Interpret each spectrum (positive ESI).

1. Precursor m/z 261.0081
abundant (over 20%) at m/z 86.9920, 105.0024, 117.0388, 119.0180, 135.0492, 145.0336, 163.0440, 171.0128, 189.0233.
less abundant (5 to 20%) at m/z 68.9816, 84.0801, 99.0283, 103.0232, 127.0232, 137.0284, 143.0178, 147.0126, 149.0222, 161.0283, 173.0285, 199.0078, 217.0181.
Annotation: Mass differences fit CO2 to 217.0181. Retention time: 119 s.

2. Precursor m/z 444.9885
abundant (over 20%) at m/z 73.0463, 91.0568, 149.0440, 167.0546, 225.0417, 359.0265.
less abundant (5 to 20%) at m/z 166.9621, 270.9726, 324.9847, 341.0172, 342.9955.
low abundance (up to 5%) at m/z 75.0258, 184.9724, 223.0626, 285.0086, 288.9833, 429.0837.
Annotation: Likely siloxane background ion. Confidence 0.95. Retention time: 121 s.

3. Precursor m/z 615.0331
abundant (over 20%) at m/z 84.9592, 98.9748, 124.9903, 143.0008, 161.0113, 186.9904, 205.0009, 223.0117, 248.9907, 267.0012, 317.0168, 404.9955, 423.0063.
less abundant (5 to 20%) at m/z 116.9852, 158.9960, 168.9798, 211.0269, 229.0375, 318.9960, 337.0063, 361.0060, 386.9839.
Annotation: Ranked ion formulas (unconfirmed): C16H25O21P2+ (96% of fragment height). Retention time: 120 s.

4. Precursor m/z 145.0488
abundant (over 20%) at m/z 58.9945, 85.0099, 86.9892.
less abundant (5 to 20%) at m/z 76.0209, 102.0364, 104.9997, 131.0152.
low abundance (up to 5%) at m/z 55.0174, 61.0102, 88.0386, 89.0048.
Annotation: Ion formula probably C6H9O4+. This scan alone may not settle the call. Much of the strong signal is not assigned to this ion. Retention time: 121 s.

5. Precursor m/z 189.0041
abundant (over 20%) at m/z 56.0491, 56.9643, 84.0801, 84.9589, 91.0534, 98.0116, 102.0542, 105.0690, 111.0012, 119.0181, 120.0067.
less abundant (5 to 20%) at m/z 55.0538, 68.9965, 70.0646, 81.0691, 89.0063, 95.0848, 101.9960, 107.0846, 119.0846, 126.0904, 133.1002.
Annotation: Low-mass fragments fit 56.0491 C3H6N+. Retention time: 120 s.

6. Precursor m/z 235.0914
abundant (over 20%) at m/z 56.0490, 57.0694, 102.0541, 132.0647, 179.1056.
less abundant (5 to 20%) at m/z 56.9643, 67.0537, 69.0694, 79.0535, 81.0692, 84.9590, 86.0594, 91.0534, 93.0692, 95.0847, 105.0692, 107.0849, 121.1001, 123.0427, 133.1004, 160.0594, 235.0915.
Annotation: [M+H]+ of C8H14N2O6; best candidate, uncertain: Ethylenediaminetriacetic acid, O=C(O)CNCCN(CC(=O)O)CC(=O)O. Likely class: Carboxylic acids and derivatives. Confidence 0.58. Retention time: 121 s.
Candidates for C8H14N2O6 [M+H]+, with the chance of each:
- Ethylenediaminetriacetic acid, O=C(O)CNCCN(CC(=O)O)CC(=O)O: 58%
- CC(=NCCN(CC(=O)O)CC(=O)O)OO: 4%
- something else: 38%
Fragment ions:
- 56.0490 C3H6N+ (loss of C5H9NO6)
- 57.0694 C4H9+ (loss of C4H6N2O6)
- 67.0537 C5H7+ (loss of C3H8N2O6)
- 69.0694 C5H9+ (loss of C3H6N2O6)
- 79.0535 C6H7+ (loss of C2H8N2O6)
- 81.0692 C6H9+ (loss of C2H6N2O6)
- 86.0594 C4H8NO+ (loss of C4H7NO5)
- 91.0534 C7H7+ (loss of CH8N2O6)
- 93.0692 C7H9+ (loss of CH6N2O6)
- 95.0847 C7H11+ (loss of CH4N2O6)
- 102.0541 C4H8NO2+ (loss of C4H7NO4)
- 123.0427 C7H7O2+ (loss of CH8N2O4)
- 132.0647 C5H10NO3+ (loss of C3H5NO3)
- 160.0594 C6H10NO4+ (loss of C2H5NO2)
- 235.0915 C8H15N2O6+ (precursor)

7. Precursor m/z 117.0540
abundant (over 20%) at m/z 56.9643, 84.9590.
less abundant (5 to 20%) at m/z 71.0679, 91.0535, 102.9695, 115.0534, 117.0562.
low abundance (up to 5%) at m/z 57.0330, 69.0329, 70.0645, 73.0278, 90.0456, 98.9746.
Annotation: Ion formula probably C5H9O3+. The call may need more than this one scan. Much of the strong signal is not assigned to this ion. Retention time: 122 s.

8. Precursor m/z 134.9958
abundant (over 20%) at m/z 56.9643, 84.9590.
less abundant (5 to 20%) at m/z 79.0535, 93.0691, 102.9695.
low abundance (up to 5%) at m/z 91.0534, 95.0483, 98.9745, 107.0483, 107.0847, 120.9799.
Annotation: Reads as calcium adduct ion (CaC2H7O4+). Confidence 0.78. Retention time: 122 s.

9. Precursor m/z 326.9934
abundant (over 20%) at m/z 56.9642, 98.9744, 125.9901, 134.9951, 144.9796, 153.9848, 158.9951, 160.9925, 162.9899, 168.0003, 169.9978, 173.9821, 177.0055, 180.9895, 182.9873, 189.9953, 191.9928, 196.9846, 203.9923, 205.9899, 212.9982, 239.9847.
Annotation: Likely metal adduct ion. Confidence 0.51. Retention time: 120 s.

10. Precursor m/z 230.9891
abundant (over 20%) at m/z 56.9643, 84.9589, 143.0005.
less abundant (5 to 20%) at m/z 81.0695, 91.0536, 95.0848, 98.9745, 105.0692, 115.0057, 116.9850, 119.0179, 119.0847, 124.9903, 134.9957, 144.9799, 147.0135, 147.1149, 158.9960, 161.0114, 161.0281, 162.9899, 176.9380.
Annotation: Unknown. Retention time: 121 s.

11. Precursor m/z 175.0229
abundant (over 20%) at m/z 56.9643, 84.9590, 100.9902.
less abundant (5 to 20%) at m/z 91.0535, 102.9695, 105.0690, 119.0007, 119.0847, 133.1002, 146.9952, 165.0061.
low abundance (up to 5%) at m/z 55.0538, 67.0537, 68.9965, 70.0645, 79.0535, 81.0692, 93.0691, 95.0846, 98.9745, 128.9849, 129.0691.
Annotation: Composition C6H7O6+; not identified further. Another ion of the same compound would help confirm this. Much of the strong signal is not assigned to this ion. Retention time: 121 s.

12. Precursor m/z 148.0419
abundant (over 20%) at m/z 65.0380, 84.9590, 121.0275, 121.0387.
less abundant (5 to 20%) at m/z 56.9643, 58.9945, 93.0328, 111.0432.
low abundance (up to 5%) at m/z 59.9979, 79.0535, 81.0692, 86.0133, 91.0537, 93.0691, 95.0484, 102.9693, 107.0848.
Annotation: Ion formula probably C5H10NO2S+. This scan alone may not settle the call. Much of the strong signal is not assigned to this ion. Retention time: 122 s.

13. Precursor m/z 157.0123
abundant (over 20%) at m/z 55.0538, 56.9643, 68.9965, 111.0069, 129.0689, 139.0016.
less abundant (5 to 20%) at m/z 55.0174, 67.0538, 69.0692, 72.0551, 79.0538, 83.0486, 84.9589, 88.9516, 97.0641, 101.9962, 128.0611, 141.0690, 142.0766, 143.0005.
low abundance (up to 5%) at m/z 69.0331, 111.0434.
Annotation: C6H5O5+; most likely C6H4O5 as [M+H]+. No structure assigned. Confidence 0.83. Retention time: 120 s.
Candidates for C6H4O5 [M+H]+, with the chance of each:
- 4-hydroxy-6-oxopyran-2-carboxylic acid, O=C(O)c1cc(O)cc(=O)o1: 10%
- 2-hydroxy-6-oxopyran-4-carboxylic acid, O=C(O)c1cc(O)oc(=O)c1: 7%
- 4-hydroxy-6-oxopyran-3-carboxylic acid, O=C(O)c1coc(=O)cc1O: 4%
- something else: 79%
Fragment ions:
- 55.0174 C3H3O+ (loss of C3H2O4)
- 68.9965 C3HO2+ (loss of C3H4O3)
- 69.0331 C4H5O+ (loss of C2O4)
- 111.0069 C5H3O3+ (loss of CH2O2)

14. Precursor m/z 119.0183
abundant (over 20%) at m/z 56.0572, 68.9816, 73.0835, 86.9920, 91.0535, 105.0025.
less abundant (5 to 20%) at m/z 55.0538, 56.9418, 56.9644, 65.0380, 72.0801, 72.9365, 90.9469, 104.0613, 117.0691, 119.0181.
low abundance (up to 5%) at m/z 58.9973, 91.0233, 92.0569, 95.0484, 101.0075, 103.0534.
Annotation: Reads as magnesium adduct ion (MgC2H7O4+). Confidence 0.87. Retention time: 122 s.

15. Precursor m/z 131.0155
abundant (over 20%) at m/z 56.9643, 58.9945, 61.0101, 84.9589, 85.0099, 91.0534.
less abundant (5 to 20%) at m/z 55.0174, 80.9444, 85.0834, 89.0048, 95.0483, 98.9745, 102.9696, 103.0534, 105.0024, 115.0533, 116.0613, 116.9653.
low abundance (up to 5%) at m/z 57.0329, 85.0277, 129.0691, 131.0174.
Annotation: Ion formula probably C5H7O2S+. Much of the strong signal is not assigned to this ion. Retention time: 122 s.

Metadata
Sample origin: Homo sapiens
Mass spectrometer: Orbitrap Fusion Lumos
Group: suite 3 material B
Method: C18 HSS T3, positive mode
Extract: cold ethanol protein precipitation
Material: plasma (NIST RM 8231 suite)
Dataset: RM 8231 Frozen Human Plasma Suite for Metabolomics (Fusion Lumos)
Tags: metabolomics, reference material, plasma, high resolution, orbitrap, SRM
